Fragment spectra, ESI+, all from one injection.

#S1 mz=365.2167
70.0654 4 C4H8N+
80.0456 1
86.0601 3 C4H8NO+
86.0965 4 C5H12N+
120.0802 2 C8H10N+
129.0215 1
129.0317 1 C7H6NaO+
129.1026 2 C6H13N2O+
151.0844 14 C6H12N2NaO+
216.2458 2
222.8808 2
234.1214 5 C10H17N3NaO2+
252.1346 2 C12H18N3O3+
286.1532 8
321.1902 36 C14H26N4NaO3+ (loss of C2H4O)
322.1931 4
347.2050 7 C16H28N4NaO3+ (loss of H2O)
348.2097 2
365.2167 100 precursor
ID: Likely formula C16H30N4O4 ([M+Na]+, ion C16H30N4NaO4+). Likely class: Carboxylic acids and derivatives. Observed at 2.0 min.

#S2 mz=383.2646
55.0549 5 C4H7+
57.0340 100 C3H5O+
59.0497 87 C3H7O+
61.0291 5 C2H5O2+
69.0701 5 C5H9+
70.0657 6
73.0287 24 C3H5O2+
73.0651 10 C4H9O+
75.0443 55 C3H7O2+
97.0650 21 C6H9O+
99.0807 9 C6H11O+
113.0597 10 C6H9O2+
115.0756 34 C6H11O2+
117.0913 11 C6H13O2+
133.0862 31 C6H13O3+
173.1175 12 C9H17O3+
295.1157 5
318.7965 5
ID: Likely formula C18H38O8 ([M+H]+, ion C18H39O8+). Observed at 3.1 min.

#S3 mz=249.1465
59.0496 5 C3H7O+
71.0496 6 C4H7O+
96.0566 6
115.0756 8 C6H11O2+
122.0683 6
164.9307 10
169.0865 6 C9H13O3+ (loss of C4H9Na)
249.1464 100 precursor
ID: Likely formula C13H22O3 ([M+Na]+, ion C13H22NaO3+). Another ion of the same compound would help confirm this. Observed at 3.5 min.

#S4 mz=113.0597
69.0339 50 C4H5O+ (loss of C2H4O)
69.0450 10
113.0600 100 precursor
ID: Likely formula C6H8O2 ([M+H]+, ion C6H9O2+). Observed at 4.5 min.

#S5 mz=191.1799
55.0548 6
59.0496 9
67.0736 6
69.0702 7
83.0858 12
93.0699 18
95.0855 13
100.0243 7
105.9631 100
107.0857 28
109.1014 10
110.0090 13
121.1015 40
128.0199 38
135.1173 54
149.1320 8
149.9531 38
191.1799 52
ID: Ion formula C14H23+; adduct and structure open. Observed at 5.1 min.

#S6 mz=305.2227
58.9760 4
71.0497 4 C4H7O+
90.9766 13
91.0544 7 C7H7+
94.0653 69 C6H8N+
95.0683 4
97.0648 7 C6H9O+
99.0442 7 C5H7O2+
99.0810 4 C6H11O+
107.9671 13
111.0443 100 C6H7O2+
111.0806 5 C7H11O+
113.0599 7 C6H9O2+
121.1016 5 C9H13+
123.0810 6 C8H11O+
146.0605 18 C9H8NO+
158.0967 5 C11H12N+
186.0918 29
187.0941 6
204.1024 43 C12H14NO2+
212.2372 7
260.1648 69 C16H22NO2+ (loss of C2H7N)
261.1685 5
290.1578 4
ID: Ion formula probably C18H29N2O2+. Observed at 5.5 min.

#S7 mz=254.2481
55.0547 5 C4H7+
57.0704 17 C4H9+
59.0495 6 C3H7O+
68.0705 4
69.0704 17 C5H9+
71.0859 56 C5H11+
81.0702 8 C6H9+
83.0858 13 C6H11+
85.0646 5 C5H9O+
85.1014 12 C6H13+
87.0442 4
88.1122 100 C5H14N+
95.0855 14 C7H11+
97.0649 8 C6H9O+
97.1010 6 C7H13+
107.0862 7 C8H11+
109.1015 27 C8H13+
111.0810 6 C7H11O+
115.0751 6
121.1012 8 C9H13+
123.0419 11
123.0803 10 C8H11O+
137.0962 8 C9H13O+
139.0755 9
149.1331 17
150.1581 5
151.1483 6 C11H19+
156.1382 8 C9H18NO+ (loss of C7H14)
163.1375 6
167.1434 7 C11H19O+ (loss of C5H13N)
170.1546 11 C10H20NO+ (loss of C6H12)
184.1701 10 C11H22NO+ (loss of C5H10)
191.1487 5
195.1385 62
198.1851 5 C12H24NO+ (loss of C4H8)
254.2482 56 precursor
ID: Likely formula C16H31NO ([M+H]+, ion C16H32NO+). Observed at 6.1 min.
Possible structures (probability): 3-hydroxyundecanoyl amylamine, CCCCCCCCC(O)CC(=O)NCCCCC as [M+H-H2O]+ 0.04; amylamine-C11:1, C=CCCCCCCCCC(=O)NCCCCC as [M+H]+ 0.03; something else 0.93

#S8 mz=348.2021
55.0550 7 C4H7+
57.0704 19 C4H9+
59.0497 8 C3H7O+
69.0704 8 C5H9+
71.0859 15 C5H11+
81.0700 4 C6H9+
83.0497 5 C5H7O+
83.0858 7 C6H11+
85.1013 10 C6H13+
95.0855 5 C7H11+
97.0649 35 C6H9O+
99.0442 13 C5H7O2+
99.0810 6 C6H11O+
101.0598 19 C5H9O2+
102.9851 40
109.0650 19 C7H9O+
110.9260 5
111.0442 9 C6H7O2+
111.0808 7 C7H11O+
113.0599 16 C6H9O2+
115.0759 8 C6H11O2+
120.9958 100
121.1013 9 C9H13+
123.0806 18 C8H11O+
123.1169 6 C9H15+
125.0601 8 C7H9O2+
137.0976 5
139.0067 5
141.0918 5 C8H13O2+
168.8269 5
169.0860 30 C9H13O3+
ID: Likely formula C16H26O7 ([M+NH4]+, ion C16H30NO7+). A better scan would help confirm this. Observed at 7.5 min.

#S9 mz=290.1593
59.0493 5 C3H7O+
65.9060 6
70.0816 5
81.9080 6
95.0856 10 C7H11+
97.0651 15 C6H9O+
99.0442 7 C5H7O2+
99.0806 6 C6H11O+
101.0602 30 C5H9O2+
109.0650 12 C7H9O+
111.0443 15 C6H7O2+
113.0599 12 C6H9O2+
115.0754 9 C6H11O2+
121.1014 8 C9H13+
123.0805 11 C8H11O+
127.0758 32 C7H11O2+
139.1125 15 C9H15O+
150.0651 5
157.1224 6 C9H17O2+
162.1173 6
167.1072 18 C10H15O2+
169.0862 100 C9H13O3+
227.1273 17 C12H19O4+ (loss of CH5NO2)
262.2716 5
ID: Likely formula C13H20O6 ([M+NH4]+, ion C13H24NO6+). Observed at 9.7 min.
Possible structures for C13H20O6 [M+NH4]+ (probability): 6,8-dioxotridecanedioic acid, O=C(O)CCCCC(=O)CC(=O)CCCCC(=O)O 0.05; CCC1CC(=O)OC(C)CC(=O)OC(C)CC(=O)O1 0.03; CC(C)(CC(=O)CC(=O)CC(C)(C)C(=O)O)C(=O)O (in silico) 0.03; something else 0.89

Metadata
Organism or sample type: Homo sapiens
Acquired on: Q Exactive
Study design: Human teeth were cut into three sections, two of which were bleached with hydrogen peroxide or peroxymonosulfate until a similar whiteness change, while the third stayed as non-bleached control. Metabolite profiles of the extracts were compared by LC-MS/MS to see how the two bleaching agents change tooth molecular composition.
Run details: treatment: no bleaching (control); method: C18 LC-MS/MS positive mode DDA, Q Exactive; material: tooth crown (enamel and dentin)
Project: phase 3 300 human teeth samples
Tags: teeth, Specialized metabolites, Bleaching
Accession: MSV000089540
